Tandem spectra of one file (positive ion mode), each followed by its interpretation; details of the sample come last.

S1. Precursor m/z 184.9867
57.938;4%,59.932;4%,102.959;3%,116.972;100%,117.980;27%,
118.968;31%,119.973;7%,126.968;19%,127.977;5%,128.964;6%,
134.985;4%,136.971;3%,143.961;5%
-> Likely inorganic or metal-containing ion. (p = 0.80). RT 627 s.

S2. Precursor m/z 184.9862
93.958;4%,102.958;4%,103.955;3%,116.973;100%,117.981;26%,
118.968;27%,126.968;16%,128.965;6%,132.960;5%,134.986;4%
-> Likely inorganic or metal-containing ion. (p = 0.80). RT 623 s.

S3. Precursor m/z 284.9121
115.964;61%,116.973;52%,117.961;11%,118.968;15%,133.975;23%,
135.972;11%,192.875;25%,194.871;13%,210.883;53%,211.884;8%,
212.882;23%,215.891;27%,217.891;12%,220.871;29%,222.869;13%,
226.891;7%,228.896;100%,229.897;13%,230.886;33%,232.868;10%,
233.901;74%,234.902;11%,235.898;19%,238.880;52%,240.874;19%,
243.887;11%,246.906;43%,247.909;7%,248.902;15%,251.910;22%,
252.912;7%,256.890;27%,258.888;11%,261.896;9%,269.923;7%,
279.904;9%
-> Likely inorganic or metal-containing ion. (p = 0.80). RT 621 s.

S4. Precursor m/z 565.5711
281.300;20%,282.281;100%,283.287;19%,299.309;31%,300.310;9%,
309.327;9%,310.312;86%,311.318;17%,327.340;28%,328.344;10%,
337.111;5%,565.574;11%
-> [M+H]+ of C36H72N2O2; probably N-[2-(hexadecanoylamino)ethyl]octadecanamide, CCCCCCCCCCCCCCCCCC(=O)NCCNC(=O)CCCCCCCCCCCCCCC or a near isomer. (p = 0.73). RT 565 s.
Peaks:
- 565.574: C36H73N2O2+ precursor
- 327.340: C20H43N2O+
- 310.312: C20H40NO+
- 309.327: C20H41N2+
- 299.309: C18H39N2O+
- 282.281: C18H36NO+
Candidates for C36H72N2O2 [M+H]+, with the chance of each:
- N-[2-(hexadecanoylamino)ethyl]octadecanamide, CCCCCCCCCCCCCCCCCC(=O)NCCNC(=O)CCCCCCCCCCCCCCC 73%
- other 27%

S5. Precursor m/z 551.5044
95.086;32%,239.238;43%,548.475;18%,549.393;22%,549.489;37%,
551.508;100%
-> Ion formula probably C35H67O4+. This scan alone may not settle the call. RT 592 s.

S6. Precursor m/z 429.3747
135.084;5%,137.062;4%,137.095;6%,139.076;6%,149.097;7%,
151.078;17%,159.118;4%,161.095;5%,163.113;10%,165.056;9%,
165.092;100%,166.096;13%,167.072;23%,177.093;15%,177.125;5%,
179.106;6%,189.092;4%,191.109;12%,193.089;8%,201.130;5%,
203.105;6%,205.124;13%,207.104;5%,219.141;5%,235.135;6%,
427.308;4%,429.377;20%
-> Composition C29H49O2+; not identified further. Class: Prenol lipids. This scan alone may not settle the call. (p = 0.94). RT 610 s.
Peaks:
- 429.377: C29H49O2+ precursor
- 205.124: C13H17O2+
- 201.130: C14H17O+
- 189.092: C12H13O2+
- 179.106: C11H15O2+
- 177.093: C11H13O2+
- 165.092: C10H13O2+
- 163.113: C11H15O+
- 161.095: C11H13O+
- 159.118: C12H15+
- 149.097: C10H13O+
- 139.076: C8H11O2+
Candidates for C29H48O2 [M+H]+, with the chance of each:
- C=C(C)CCCC(C)CCCC(C)CCCC1(C)CCc2c(C)c(O)c(C)c(C)c2O1 30%
- C=C(C)C(CCC(C)CCCC(C)C)CCC1(C)CCc2c(C)c(O)c(C)c(C)c2O1 3%
- other 67%

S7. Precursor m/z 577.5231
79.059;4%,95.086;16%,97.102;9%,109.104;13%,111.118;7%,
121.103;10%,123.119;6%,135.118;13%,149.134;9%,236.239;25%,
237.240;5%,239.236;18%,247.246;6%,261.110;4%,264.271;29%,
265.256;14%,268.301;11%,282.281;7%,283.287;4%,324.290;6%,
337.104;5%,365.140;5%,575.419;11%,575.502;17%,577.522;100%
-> Composition C37H69O4+; not identified further. This scan alone may not settle the call. RT 597 s.

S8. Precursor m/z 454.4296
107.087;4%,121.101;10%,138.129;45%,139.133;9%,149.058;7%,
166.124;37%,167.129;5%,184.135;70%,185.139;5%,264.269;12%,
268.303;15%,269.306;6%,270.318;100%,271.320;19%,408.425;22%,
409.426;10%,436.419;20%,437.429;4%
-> Tentatively 10-(octadecylamino)-10-oxodecanoic acid, CCCCCCCCCCCCCCCCCCNC(=O)CCCCCCCCC(=O)O or a related isomer (C28H55NO3, [M+H]+). (p = 0.68). RT 553 s.
Peaks:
- 436.419: C28H54NO2+ (H2O lost)
- 408.425: C27H54NO+ (CH2O2 lost)
- 270.318: C18H40N+ (C10H16O3 lost)
- 268.303: C18H38N+ (C10H18O3 lost)
- 264.269: C18H34N+ (C10H22O3 lost)
- 184.135: C10H18NO2+
- 166.124: C10H16NO+
- 138.129: C9H16N+
- 121.101: C9H13+
Candidates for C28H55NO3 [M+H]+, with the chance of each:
- 10-(octadecylamino)-10-oxodecanoic acid, CCCCCCCCCCCCCCCCCCNC(=O)CCCCCCCCC(=O)O 68%
- other 32%

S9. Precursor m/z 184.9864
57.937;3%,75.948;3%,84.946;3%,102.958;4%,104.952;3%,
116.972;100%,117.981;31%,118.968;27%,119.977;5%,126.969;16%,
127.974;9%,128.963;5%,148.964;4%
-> Likely inorganic or metal-containing ion. (p = 0.80). RT 630 s.

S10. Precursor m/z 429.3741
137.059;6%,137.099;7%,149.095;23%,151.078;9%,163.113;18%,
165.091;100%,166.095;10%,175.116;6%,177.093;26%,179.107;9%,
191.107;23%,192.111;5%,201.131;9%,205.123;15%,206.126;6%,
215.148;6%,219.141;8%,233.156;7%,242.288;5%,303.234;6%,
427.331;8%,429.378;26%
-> Ion formula probably C29H49O2+. (p = 0.58). RT 603 s.
Peaks:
- 429.378: C29H49O2+ precursor
- 303.234: C20H31O2+ (C9H18 lost)
- 233.156: C15H21O2+ (C14H28 lost)
- 205.123: C13H17O2+
- 191.107: C12H15O2+
- 179.107: C11H15O2+
- 177.093: C11H13O2+
- 165.091: C10H13O2+
- 163.113: C11H15O+
- 149.095: C10H13O+
- 137.059: C8H9O2+
Candidates, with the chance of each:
- Cc1c(C)c2c(c(C)c1O)C=CC(C)(CCCC(C)CCCC(C)CCCC(C)C)O2 as [M+H]+ 30%
- Tocopherylquinone, CC1=C(C)C(=O)C(CCC(C)(O)CCCC(C)CCCC(C)CCCC(C)C)=C(C)C1=O as [M+H-H2O]+ 7%
- other 63%

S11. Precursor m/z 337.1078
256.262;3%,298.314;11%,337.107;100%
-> Ion formula probably C18H18NaO5+. This scan alone may not settle the call. RT 544 s.

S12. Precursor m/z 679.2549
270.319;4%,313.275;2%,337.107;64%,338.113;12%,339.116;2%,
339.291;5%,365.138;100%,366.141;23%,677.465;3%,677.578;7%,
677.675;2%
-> Candidate ion formulas, none certain: C40H39O10+ 0.32. RT 601 s.

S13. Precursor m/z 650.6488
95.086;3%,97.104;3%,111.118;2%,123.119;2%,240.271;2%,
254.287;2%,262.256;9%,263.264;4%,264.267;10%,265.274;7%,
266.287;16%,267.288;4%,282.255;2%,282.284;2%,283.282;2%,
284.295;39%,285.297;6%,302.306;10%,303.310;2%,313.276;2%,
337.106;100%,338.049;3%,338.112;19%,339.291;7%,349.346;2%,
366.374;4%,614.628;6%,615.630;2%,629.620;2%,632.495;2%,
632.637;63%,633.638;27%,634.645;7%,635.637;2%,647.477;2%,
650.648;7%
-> Composition C42H84NO3+; not identified further. RT 607 s.

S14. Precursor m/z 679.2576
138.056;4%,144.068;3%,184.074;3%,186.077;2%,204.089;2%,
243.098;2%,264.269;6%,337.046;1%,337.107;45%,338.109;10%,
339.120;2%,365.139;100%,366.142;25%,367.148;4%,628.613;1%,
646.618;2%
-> Candidate ion formulas, none certain: C28H43N2O17+ 0.08. RT 564 s.

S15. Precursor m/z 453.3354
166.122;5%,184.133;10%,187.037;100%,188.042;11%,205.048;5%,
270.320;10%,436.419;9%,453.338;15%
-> Ion formula probably C28H46NaO3+. This ion alone may not settle the call. (p = 0.70). RT 611 s.
Peaks:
- 453.338: C28H46NaO3+ precursor
- 187.037: C9H8NaO3+

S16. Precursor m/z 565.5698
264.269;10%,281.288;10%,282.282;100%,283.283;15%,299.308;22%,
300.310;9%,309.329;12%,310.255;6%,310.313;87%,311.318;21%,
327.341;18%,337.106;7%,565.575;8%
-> [M+H]+ of C36H72N2O2; probably N-[2-(hexadecanoylamino)ethyl]octadecanamide, CCCCCCCCCCCCCCCCCC(=O)NCCNC(=O)CCCCCCCCCCCCCCC or a near isomer. (p = 0.72). RT 568 s.
Peaks:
- 565.575: C36H73N2O2+ precursor
- 327.341: C20H43N2O+
- 310.313: C20H40NO+
- 309.329: C20H41N2+
- 299.308: C18H39N2O+
- 282.282: C18H36NO+
- 281.288: C19H37O+
- 264.269: C18H34N+
Candidates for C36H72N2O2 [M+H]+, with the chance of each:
- N-[2-(hexadecanoylamino)ethyl]octadecanamide, CCCCCCCCCCCCCCCCCC(=O)NCCNC(=O)CCCCCCCCCCCCCCC 72%
- other 28%

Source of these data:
Source: Homo sapiens
Mass spectrometer: maXis
Preparation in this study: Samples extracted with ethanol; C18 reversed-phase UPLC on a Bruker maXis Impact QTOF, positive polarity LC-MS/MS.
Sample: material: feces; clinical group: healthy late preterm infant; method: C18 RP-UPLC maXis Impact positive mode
